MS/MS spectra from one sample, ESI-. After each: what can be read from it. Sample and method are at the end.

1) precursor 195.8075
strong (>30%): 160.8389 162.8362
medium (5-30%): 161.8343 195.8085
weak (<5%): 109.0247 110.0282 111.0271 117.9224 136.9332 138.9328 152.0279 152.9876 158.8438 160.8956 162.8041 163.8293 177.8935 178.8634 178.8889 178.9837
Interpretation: Likely inorganic or metal-containing ion. Retention 9.2 min. Collision energy 13.2.

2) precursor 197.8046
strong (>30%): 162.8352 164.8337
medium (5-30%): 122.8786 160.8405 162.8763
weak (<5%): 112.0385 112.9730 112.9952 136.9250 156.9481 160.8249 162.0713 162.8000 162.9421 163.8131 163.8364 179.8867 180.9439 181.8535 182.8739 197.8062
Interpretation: Likely inorganic or metal-containing ion. Retention 9.3 min. Collision energy 13.

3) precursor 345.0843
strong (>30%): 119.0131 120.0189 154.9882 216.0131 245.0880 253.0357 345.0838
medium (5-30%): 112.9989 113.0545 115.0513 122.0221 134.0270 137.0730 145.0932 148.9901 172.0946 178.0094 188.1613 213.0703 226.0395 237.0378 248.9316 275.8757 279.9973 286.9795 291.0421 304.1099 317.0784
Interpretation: Tentative formulas, best first: C12H17N4O6S-, score 0.09. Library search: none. Retention 9.3 min. Collision energy 25.

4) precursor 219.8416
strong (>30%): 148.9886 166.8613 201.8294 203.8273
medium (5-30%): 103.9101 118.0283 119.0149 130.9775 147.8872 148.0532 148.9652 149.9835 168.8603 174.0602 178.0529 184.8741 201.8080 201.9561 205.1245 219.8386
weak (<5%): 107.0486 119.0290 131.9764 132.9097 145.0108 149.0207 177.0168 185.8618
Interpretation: Likely inorganic or metal-containing ion. A better scan would help confirm this. Retention 8.9 min. Collision energy 15.

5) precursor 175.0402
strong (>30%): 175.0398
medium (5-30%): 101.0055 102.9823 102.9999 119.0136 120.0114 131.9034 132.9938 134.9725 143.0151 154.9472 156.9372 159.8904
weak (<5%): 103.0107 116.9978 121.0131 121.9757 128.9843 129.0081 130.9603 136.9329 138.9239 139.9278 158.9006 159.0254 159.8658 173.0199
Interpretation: Precursor loses CH4O to 143.0151, C3H6 to 132.9938. No formula scored well. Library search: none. Retention 9.2 min. Collision energy 12.

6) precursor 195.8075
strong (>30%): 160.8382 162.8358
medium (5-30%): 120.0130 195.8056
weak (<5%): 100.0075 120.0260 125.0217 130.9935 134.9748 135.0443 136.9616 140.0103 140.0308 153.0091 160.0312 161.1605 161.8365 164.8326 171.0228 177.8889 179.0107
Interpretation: Likely inorganic or metal-containing ion. Retention 9.0 min. Collision energy 13.2.

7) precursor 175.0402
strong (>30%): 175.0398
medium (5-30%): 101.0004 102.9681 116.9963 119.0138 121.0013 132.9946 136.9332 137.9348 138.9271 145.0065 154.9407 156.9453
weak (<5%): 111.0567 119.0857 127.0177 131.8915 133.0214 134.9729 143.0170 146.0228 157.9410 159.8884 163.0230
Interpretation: Precursor loses C3H6 to 132.9946. No formula scored well. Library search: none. Retention 9.0 min. Collision energy 12.

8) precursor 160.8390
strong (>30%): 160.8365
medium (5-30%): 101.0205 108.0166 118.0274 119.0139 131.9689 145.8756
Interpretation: Likely inorganic or metal-containing ion. A better scan would help confirm this. Retention 9.1 min. Collision energy 10.4.

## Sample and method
Species: Homo sapiens
Acquired on: Agilent 6550 QTOF
Sample metadata: material: follicular fluid; clinical group: unexplained infertility; method: HILIC negative mode; fertility status: UI; sample source: Follicular fluid
Data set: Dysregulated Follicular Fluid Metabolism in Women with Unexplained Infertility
